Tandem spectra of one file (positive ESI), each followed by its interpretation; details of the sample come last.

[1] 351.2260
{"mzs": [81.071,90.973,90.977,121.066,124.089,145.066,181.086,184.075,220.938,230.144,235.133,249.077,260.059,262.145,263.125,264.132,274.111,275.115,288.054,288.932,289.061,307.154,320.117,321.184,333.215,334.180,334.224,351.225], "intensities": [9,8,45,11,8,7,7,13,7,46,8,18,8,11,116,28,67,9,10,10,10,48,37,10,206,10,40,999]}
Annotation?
Tentative composition C17H32N2NaO4+. Observed at 2.8 min.
Peak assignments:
351.225: C17H32N2NaO4+ precursor
333.215: C17H30N2NaO3+ (H2O lost)
263.125: C13H20NaO4+ (C4H12N2 lost)
235.133: C14H19O3+
121.066: C8H9O+
81.071: C6H9+

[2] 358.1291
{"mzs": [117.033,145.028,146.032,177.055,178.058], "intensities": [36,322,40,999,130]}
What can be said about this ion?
Tentative composition C19H20NO6+. Observed at 2.8 min.
Peak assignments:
177.055: C10H9O3+
145.028: C9H5O2+

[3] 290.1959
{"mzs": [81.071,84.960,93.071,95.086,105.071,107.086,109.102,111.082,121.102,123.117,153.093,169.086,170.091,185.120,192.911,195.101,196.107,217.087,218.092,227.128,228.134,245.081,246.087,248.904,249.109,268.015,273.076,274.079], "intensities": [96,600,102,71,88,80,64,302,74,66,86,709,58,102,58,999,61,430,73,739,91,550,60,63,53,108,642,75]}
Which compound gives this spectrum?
Likely formula C14H24O5 ([M+NH4]+, ion C14H28NO5+). Much of the strong signal is not assigned to this ion. Observed at 2.8 min.

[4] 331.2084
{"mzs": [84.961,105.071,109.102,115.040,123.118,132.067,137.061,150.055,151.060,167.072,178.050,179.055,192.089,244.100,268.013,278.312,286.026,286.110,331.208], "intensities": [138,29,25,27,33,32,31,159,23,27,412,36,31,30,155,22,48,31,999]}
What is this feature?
Tentative composition C15H32NaO6+. This ion alone may not settle the call. Observed at 2.9 min.

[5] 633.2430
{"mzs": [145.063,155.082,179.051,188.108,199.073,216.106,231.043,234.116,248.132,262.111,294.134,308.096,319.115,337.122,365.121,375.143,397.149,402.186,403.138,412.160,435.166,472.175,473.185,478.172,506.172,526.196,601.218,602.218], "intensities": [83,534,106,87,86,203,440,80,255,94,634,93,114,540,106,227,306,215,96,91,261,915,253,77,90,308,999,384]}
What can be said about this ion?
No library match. No confident formula. Neutral losses: CH4O to 601.218. Observed at 2.9 min.

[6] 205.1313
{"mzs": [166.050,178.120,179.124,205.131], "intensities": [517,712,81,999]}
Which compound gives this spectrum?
Composition C10H18N2NaO+; not identified further. A better scan would help confirm this. Observed at 2.9 min.
Peak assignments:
205.131: C10H18N2NaO+ precursor
178.120: C9H17NNaO+ (HCN lost)

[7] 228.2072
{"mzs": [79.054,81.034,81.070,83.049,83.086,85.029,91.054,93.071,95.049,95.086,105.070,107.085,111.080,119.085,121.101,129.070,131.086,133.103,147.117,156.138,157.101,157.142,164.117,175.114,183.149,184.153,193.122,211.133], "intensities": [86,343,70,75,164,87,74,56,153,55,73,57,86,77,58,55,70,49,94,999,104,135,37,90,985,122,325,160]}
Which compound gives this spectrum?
Tentative composition C12H26N3O+. A better scan would help confirm this. Observed at 2.9 min.
Peak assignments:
183.149: C10H19N2O+ (C2H7N lost)
156.138: C9H18NO+ (C3H8N2 lost)
121.101: C9H13+
119.085: C9H11+
111.080: C7H11O+
107.085: C8H11+
105.070: C8H9+
95.086: C7H11+
95.049: C6H7O+
93.071: C7H9+
91.054: C7H7+
83.086: C6H11+
83.049: C5H7O+
81.070: C6H9+
81.034: C5H5O+
79.054: C6H7+

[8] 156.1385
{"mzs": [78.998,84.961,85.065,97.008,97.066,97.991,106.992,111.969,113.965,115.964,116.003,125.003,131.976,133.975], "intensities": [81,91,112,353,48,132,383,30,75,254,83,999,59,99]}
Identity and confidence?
Tentative composition C9H18NO+. Possibly formed in the source. Much of the strong signal is not assigned to this ion. Observed at 2.9 min.

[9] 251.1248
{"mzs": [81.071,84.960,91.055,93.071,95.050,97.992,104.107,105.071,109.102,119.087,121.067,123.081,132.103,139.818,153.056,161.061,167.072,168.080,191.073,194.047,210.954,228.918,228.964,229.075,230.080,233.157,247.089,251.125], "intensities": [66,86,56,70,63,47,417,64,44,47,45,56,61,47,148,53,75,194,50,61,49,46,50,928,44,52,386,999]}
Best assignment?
Tentative composition C12H20NaO4+. This ion alone may not settle the call. Much of the strong signal is not assigned to this ion. Observed at 2.9 min.

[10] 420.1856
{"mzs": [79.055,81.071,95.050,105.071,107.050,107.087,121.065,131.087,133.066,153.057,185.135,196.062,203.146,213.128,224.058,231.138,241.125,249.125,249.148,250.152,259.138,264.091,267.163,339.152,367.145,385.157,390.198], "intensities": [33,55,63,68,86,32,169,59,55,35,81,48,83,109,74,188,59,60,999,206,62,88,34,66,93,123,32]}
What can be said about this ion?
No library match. No confident formula. Fragments with one fitting formula: 95.050 C6H7O+, 81.071 C6H9+. Observed at 2.9 min.

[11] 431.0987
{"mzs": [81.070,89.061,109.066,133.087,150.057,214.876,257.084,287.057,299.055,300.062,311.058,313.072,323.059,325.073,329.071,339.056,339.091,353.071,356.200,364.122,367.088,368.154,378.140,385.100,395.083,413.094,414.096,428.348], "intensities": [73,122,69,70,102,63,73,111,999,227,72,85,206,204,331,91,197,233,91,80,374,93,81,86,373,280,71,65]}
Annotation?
Composition C21H19O10+; not identified further. A better scan would help confirm this. Observed at 2.9 min.

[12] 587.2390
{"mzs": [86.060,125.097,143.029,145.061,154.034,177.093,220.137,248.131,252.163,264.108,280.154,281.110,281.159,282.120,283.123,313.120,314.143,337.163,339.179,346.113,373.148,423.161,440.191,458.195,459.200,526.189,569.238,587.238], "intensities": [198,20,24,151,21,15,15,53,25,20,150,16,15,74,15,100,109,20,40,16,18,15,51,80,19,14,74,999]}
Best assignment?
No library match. No confident formula. Neutral losses: C5H7NO3 to 458.195. Fragments with one fitting formula: 125.097 C8H13O+, 86.060 C4H8NO+. Observed at 2.9 min.

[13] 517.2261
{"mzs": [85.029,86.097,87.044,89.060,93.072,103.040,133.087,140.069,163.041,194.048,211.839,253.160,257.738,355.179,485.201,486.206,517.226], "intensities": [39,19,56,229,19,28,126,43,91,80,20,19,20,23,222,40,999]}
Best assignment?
Likely formula C22H38O12 ([M+Na]+, ion C22H38NaO12+). A better scan would help confirm this. Observed at 2.9 min.
Peak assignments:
517.226: C22H38NaO12+ precursor
485.201: C21H34NaO11+ (CH4O lost)
89.060: C4H9O2+
87.044: C4H7O2+
85.029: C4H5O2+

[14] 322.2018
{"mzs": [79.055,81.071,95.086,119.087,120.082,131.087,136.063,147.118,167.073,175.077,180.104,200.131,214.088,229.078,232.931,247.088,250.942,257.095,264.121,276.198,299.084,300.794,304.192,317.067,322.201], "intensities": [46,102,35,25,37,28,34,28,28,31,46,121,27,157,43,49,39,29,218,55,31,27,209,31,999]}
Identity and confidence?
Tentative composition C18H28NO4+. Observed at 2.9 min.

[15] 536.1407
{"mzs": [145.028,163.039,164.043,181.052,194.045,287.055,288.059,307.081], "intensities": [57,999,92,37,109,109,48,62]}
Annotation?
Likely formula C24H22O13 ([M+NH4]+, ion C24H26NO13+). Observed at 2.9 min.
Peak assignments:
307.081: C15H15O7+
287.055: C15H11O6+
194.045: C9H8NO4+
163.039: C9H7O3+
145.028: C9H5O2+

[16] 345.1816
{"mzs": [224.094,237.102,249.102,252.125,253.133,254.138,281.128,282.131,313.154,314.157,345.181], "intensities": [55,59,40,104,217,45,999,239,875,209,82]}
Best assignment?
Likely formula C19H24N2O4 ([M+H]+, ion C19H25N2O4+). Observed at 3.0 min.
Peak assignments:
345.181: C19H25N2O4+ precursor
313.154: C18H21N2O3+ (CH4O lost)
281.128: C17H17N2O2+ (C2H8O2 lost)
253.133: C16H17N2O+ (C3H8O3 lost)
252.125: C16H16N2O+•

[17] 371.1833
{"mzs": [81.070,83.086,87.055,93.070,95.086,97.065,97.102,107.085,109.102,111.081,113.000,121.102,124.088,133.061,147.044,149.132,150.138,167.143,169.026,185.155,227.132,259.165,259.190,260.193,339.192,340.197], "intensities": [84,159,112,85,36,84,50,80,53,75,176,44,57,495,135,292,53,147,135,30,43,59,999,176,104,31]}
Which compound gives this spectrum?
Tentative composition C20H28NaO5+. This spectrum alone may not be enough to confirm it. Observed at 3.0 min.

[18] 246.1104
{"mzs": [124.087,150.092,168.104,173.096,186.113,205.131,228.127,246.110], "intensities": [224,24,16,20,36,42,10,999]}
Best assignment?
Tentative composition C12H17NNaO3+. This ion alone may not settle the call. Observed at 3.0 min.

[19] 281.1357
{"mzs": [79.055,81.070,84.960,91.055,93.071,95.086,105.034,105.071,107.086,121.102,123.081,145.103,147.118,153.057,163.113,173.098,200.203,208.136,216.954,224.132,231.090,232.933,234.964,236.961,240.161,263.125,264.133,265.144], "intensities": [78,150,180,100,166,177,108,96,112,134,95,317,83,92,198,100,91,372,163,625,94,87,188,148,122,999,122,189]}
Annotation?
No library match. No confident formula. Neutral losses: H2O to 263.125. Fragments with one fitting formula: 123.081 C8H11O+, 121.102 C9H13+, 107.086 C8H11+, 105.071 C8H9+, 95.086 C7H11+, 93.071 C7H9+, 91.055 C7H7+, 81.070 C6H9+, 79.055 C6H7+. Observed at 3.0 min.

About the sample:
Organism: Zea mays with Bacillus subtilis
Acquired on: Q-Exactive
Preparation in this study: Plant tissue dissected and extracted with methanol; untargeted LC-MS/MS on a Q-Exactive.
Extract: methanol
Treatment: Bacillus subtilis inoculation
Material: corn plant tissue
Study: Corn-Bacillus Interaction V
MassIVE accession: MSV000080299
